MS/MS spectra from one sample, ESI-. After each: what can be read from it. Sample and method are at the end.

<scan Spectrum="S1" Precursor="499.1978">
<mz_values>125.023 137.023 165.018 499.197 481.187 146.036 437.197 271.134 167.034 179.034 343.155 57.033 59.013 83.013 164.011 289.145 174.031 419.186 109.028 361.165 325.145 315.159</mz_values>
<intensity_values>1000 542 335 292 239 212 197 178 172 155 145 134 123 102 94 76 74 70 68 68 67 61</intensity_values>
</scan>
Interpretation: Losses from the precursor: H2O to 481.187. Tentative formulas, best first: C28H27N4O5- (score 0.17, explains 100%). Energy setting: 27.5.

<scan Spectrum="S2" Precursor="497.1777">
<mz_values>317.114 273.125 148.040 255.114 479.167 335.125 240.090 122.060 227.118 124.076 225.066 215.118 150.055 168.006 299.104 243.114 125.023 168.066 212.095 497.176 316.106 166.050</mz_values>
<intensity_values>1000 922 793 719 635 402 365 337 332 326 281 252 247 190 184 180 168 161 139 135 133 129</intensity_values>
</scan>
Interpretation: Ion C22H29N2O11-, likely [M-H]- of C22H30N2O11; structure open. Energy setting: 27.5.
Fragment ions: 497.176 C22H29N2O11- precursor | 479.167 C22H27N2O10- (loss of H2O) | 335.125 C16H19N2O6- | 317.114 C16H17N2O5- | 316.106 C16H16N2O5-• | 299.104 C16H15N2O4- | 273.125 C15H17N2O3- | 255.114 C15H15N2O2- | 243.114 C14H15N2O2- | 240.090 C14H12N2O2-• | 227.118 C14H15N2O- | 225.066 C13H9N2O2- | 215.118 C13H15N2O- | 212.095 C13H12N2O-• | 168.066 C8H10NO3- | 168.006 C7H4O5-• | 166.050 C8H8NO3- | 150.055 C8H8NO2- | 148.040 C8H6NO2- | 122.060 C7H8NO-

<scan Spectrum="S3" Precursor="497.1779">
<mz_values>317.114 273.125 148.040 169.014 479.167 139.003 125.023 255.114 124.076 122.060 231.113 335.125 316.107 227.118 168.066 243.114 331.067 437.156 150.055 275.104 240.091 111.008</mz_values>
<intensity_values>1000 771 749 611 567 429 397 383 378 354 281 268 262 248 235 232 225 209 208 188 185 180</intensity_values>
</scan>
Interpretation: Tentative composition C22H29N2O11-. Energy setting: 27.5.
Fragment ions: 479.167 C22H27N2O10- (loss of H2O) | 437.156 C20H25N2O9- (loss of C2H4O2) | 335.125 C16H19N2O6- | 331.067 C13H15O10- | 317.114 C16H17N2O5- | 316.107 C16H16N2O5-• | 275.104 C14H15N2O4- | 273.125 C15H17N2O3- | 255.114 C15H15N2O2- | 243.114 C14H15N2O2- | 240.091 C14H12N2O2-• | 231.113 C13H15N2O2- | 227.118 C14H15N2O- | 169.014 C7H5O5- | 168.066 C8H10NO3- | 150.055 C8H8NO2- | 148.040 C8H6NO2- | 122.060 C7H8NO- | 111.008 C5H3O3-

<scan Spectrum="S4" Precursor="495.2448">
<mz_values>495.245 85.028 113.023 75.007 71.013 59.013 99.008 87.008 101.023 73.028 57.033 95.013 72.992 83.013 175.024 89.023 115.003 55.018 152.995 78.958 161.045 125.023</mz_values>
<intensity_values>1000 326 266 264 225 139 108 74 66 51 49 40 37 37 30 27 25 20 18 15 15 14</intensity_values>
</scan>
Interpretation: Ion C22H39O12-, likely [M-H]- of C22H40O12; structure open. Energy setting: 27.5.

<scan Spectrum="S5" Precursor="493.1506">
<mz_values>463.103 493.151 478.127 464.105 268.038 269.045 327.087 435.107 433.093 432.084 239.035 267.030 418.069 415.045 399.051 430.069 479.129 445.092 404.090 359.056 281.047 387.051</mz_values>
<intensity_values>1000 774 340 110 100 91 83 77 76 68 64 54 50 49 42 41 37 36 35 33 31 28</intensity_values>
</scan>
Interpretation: Tentative formulas, best first: C27H25O9- (score 0.90, explains 79%). Top candidate: [M-H]- of C27H26O9. Assuming C27H25O9-: main product ions: 463.103 C25H19O9-, 433.093 C24H17O8-, 327.087 C18H15O6-, 269.045 C15H9O5-. Energy setting: 27.5.

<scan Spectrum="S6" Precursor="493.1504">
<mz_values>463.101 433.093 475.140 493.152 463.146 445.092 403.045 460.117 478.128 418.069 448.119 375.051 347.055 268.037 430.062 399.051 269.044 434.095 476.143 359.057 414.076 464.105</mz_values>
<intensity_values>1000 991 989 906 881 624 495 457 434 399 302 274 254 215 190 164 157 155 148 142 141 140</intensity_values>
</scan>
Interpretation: Ion C27H25O9-, likely [M-H]- of C27H26O9; structure open. Energy setting: 27.5.

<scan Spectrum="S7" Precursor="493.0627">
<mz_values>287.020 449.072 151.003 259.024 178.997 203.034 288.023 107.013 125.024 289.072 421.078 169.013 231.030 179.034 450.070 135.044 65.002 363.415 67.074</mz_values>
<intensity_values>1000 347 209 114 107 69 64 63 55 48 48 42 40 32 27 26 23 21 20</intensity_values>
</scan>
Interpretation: Tentative composition C21H17O14-. Energy setting: 27.5.
Fragment ions: 449.072 C20H17O12- (loss of CO2) | 421.078 C19H17O11- (loss of C2O3) | 289.072 C15H13O6- | 231.030 C12H7O5- | 203.034 C11H7O4- | 125.024 C6H5O3-

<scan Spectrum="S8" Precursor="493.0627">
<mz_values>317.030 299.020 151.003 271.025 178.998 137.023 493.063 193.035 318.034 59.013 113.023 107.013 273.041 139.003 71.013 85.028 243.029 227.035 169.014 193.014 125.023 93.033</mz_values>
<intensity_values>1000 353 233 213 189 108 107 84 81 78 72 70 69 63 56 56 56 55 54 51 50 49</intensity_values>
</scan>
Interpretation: [M-H]- of C21H18O14; a weak lead is Myricetin 3-glucuronide, O=C(O)C1OC(Oc2c(-c3cc(O)c(O)c(O)c3)oc3cc(O)cc(O)c3c2=O)C(O)C(O)C1O or something close to it. Class: Flavonoids. Energy setting: 27.5.
Fragment ions: 493.063 C21H17O14- precursor | 317.030 C15H9O8- | 273.041 C14H9O6- | 243.029 C13H7O5- | 227.035 C13H7O4- | 193.035 C6H9O7- | 193.014 C9H5O5- | 169.014 C7H5O5- | 125.023 C6H5O3-

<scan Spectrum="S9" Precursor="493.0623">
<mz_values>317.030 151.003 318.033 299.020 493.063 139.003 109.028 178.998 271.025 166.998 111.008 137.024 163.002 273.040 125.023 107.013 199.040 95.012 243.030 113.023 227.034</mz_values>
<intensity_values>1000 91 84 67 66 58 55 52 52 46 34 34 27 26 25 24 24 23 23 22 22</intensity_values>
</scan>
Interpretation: Losses from the precursor: C6H8O6 to 317.030. Energy setting: 27.5.

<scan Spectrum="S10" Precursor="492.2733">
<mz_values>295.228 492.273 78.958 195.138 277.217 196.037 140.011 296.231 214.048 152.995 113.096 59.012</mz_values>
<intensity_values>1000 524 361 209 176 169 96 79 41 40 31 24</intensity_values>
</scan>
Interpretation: A weak lead: LPE 18:2;O, C23H44NO8P, [M-H]-. Energy setting: 27.5.
Fragment ions: 492.273 C23H43NO8P- precursor | 295.228 C18H31O3- | 277.217 C18H29O2- | 214.048 C5H13NO6P- | 196.037 C5H11NO5P- | 195.138 C12H19O2- | 152.995 C3H6O5P- | 140.011 C2H7NO4P-

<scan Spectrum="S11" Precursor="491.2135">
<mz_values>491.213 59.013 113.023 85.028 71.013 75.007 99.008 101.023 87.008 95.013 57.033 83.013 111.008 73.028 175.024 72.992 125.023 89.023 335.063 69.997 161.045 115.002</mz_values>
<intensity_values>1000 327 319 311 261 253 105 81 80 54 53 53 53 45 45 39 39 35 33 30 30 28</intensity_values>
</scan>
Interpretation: Tentative composition C22H35O12-. This spectrum alone may not be enough to confirm it. Energy setting: 27.5.

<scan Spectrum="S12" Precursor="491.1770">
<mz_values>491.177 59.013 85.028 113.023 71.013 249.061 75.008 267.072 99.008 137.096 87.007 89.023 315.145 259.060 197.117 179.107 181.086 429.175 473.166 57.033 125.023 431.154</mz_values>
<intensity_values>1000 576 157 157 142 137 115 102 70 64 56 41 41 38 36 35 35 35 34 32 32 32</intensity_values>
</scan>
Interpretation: Not annotated. Energy setting: 27.5.

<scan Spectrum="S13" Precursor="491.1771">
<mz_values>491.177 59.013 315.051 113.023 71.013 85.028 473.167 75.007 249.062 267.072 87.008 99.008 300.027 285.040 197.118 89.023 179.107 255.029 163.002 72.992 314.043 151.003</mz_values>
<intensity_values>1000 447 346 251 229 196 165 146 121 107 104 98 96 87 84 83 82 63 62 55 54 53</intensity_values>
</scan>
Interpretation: Losses from the precursor: H2O to 473.167. Energy setting: 27.5.

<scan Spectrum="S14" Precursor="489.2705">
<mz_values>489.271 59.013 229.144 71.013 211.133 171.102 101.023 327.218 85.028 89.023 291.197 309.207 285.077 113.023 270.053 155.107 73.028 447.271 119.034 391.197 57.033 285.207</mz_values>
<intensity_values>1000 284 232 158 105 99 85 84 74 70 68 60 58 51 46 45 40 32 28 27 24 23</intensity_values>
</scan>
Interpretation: Losses from the precursor: C6H10O5 to 327.218, C6H12O6 to 309.207. Energy setting: 27.5.

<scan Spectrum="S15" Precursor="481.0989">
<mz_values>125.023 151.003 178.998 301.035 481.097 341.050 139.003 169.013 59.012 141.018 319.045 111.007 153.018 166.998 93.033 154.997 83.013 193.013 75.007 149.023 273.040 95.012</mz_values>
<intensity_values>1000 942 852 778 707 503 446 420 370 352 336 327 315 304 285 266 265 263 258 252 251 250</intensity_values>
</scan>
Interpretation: Losses from the precursor: C6H10O5 to 319.045, C6H12O6 to 301.035. Energy setting: 27.5.

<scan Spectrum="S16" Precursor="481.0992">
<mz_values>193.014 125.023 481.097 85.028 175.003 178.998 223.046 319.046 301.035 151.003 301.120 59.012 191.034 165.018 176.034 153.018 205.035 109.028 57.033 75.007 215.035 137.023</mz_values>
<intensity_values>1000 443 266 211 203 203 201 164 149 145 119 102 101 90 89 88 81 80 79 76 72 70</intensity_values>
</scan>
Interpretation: [M-H]- of C21H22O13; a weak lead is O=C1c2c(O)cc(OC3OC(CO)C(O)C(O)C3O)cc2OC(c2cc(O)c(O)c(O)c2)C1O or something close to it. Class: Flavonoids. Energy setting: 27.5.
Fragment ions: 481.097 C21H21O13- precursor | 319.046 C15H11O8- | 301.035 C15H9O7- | 223.046 C7H11O8- | 215.035 C12H7O4- | 205.035 C7H9O7- | 193.014 C9H5O5- | 191.034 C10H7O4- | 137.023 C7H5O3-

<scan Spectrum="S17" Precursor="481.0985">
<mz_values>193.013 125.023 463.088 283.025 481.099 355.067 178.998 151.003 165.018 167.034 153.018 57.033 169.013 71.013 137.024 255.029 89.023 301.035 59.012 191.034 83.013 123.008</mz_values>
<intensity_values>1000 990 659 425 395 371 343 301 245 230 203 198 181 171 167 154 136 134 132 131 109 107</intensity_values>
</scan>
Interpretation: Losses from the precursor: H2O to 463.088, C6H12O6 to 301.035. Tentative formulas, best first: C15H22N4O12P- (score 0.15, explains 100%). Energy setting: 27.5.

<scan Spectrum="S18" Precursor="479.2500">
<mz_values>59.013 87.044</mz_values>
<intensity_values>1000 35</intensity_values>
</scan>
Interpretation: Tentative composition C22H39O11-. Energy setting: 27.5.

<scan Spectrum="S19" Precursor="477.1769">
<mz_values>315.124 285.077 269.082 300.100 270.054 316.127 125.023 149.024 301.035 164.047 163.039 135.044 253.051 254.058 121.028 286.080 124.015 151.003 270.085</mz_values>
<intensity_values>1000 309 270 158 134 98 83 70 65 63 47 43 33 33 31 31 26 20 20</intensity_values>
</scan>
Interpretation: Ion C24H29O10-, likely [M-H]- of C24H30O10; structure open. Energy setting: 27.5.
Fragment ions: 315.124 C18H19O5- | 301.035 C15H9O7- | 300.100 C17H16O5-• | 285.077 C16H13O5- | 270.054 C15H10O5-• | 269.082 C16H13O4- | 149.024 C8H5O3-

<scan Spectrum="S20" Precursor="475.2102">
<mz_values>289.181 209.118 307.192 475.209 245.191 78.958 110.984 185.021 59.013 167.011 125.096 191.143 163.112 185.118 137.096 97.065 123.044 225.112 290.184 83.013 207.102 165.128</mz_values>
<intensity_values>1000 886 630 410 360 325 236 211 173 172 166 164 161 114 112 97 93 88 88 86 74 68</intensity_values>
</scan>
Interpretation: Ion C22H36O9P-, likely [M-H]- of C22H37O9P; structure open. Energy setting: 27.5.
Fragment ions: 475.209 C22H36O9P- precursor | 307.192 C18H27O4- | 289.181 C18H25O3- | 245.191 C17H25O- | 209.118 C12H17O3- | 207.102 C12H15O3- | 191.143 C13H19O- | 185.118 C10H17O3- | 185.021 C4H10O6P- | 167.011 C4H8O5P- | 165.128 C11H17O- | 137.096 C9H13O- | 125.096 C8H13O-

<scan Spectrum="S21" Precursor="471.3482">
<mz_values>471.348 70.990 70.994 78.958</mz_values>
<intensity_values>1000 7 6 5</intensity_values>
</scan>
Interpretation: Tentative composition C30H47O4-. Energy setting: 27.5.

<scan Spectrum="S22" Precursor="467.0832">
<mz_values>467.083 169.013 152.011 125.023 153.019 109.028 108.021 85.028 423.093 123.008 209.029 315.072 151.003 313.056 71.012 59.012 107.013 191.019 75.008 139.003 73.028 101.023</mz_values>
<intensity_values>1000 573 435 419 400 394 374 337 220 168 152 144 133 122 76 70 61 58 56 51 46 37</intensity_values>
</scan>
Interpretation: Losses from the precursor: CO2 to 423.093. Low-mass fragments fit 108.021 C4H2N3O-. Energy setting: 27.5.

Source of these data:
Study organism: Indigofera bungeana
MS platform: Q Exactive
Study: Reference metabolome of Indigofera bungeana, several tissues, redundant spectra removed
